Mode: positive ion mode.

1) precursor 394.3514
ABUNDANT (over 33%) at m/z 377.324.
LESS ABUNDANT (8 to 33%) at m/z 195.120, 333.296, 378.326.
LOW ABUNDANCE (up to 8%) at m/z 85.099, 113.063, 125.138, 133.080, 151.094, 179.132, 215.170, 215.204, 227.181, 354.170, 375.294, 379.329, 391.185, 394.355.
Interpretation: Ion formula probably C21H48NO5+. This ion alone may not settle the call. Estimated probability 0.67. Retention time: 402 s.
Peaks:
  394.355 = C21H48NO5+ (precursor)
  377.324 = C21H45O5+ loss of NH3
  333.296 = C19H41O4+ loss of C2H7NO

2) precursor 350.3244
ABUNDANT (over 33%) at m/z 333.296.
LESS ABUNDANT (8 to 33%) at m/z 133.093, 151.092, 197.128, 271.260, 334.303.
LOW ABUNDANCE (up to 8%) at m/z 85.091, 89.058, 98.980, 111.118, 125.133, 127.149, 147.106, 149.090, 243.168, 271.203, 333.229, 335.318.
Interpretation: Neutral losses: NH3 to 333.296. Fragments with one fitting formula: 127.149 C9H19+, 111.118 C8H15+, 89.058 C4H9O2+. No confident formula. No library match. Retention time: 403 s.

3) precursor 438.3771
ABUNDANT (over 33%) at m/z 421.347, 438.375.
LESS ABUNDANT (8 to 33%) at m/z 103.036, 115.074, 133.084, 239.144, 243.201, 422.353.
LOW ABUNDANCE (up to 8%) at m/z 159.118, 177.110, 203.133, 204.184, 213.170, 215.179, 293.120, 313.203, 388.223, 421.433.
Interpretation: Ion formula probably C23H52NO6+. This ion alone may not settle the call. Estimated probability 0.82. Retention time: 403 s.
Peaks:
  438.375 = C23H52NO6+ (precursor)
  421.347 = C23H49O6+ loss of NH3
  215.179 = C16H23+
  159.118 = C12H15+
  115.074 = C6H11O2+

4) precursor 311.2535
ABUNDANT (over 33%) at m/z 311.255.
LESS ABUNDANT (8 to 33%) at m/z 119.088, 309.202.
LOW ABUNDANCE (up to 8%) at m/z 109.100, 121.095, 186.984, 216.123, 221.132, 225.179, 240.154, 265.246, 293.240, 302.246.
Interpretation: Neutral losses: CH2O2 to 265.246. Fragments with one fitting formula: 121.095 C4H13N2O2+. No confident formula. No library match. Retention time: 404 s.

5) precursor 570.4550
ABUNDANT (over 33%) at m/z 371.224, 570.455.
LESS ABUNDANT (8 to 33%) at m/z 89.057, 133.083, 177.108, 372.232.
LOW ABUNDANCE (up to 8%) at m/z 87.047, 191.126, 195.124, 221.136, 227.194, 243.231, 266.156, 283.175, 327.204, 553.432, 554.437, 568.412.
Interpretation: Ion formula probably C36H60NO4+. A better scan would help confirm this. Estimated probability 0.74. Retention time: 414 s.
Peaks:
  570.455 = C36H60NO4+ (precursor)
  371.224 = C23H31O4+

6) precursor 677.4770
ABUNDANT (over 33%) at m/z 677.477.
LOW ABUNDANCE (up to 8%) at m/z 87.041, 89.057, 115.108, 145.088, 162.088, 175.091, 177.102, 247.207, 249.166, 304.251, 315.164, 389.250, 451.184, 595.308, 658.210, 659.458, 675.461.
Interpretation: Ion formula probably C34H70NaO11+. This ion alone may not settle the call. Retention time: 418 s.

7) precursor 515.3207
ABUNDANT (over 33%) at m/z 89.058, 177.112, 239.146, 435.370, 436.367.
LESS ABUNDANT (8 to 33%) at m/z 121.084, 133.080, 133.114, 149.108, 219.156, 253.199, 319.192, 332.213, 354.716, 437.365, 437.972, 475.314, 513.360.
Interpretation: Ion formula probably C24H51O9S+. A better scan would help confirm this. Retention time: 431 s.

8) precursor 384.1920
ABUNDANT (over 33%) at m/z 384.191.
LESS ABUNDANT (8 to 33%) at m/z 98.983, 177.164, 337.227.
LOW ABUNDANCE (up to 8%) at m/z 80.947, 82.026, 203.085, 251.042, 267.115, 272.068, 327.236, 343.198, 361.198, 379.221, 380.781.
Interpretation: Ion formula probably C24H27NNaO2+. This ion alone may not settle the call. Retention time: 441 s.

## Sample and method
Organism or sample type: Homo sapiens
MS platform: maXis
Preparation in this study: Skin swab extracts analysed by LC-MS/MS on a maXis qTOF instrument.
Material: skin swab extract
Dataset: skin swabs
Accession: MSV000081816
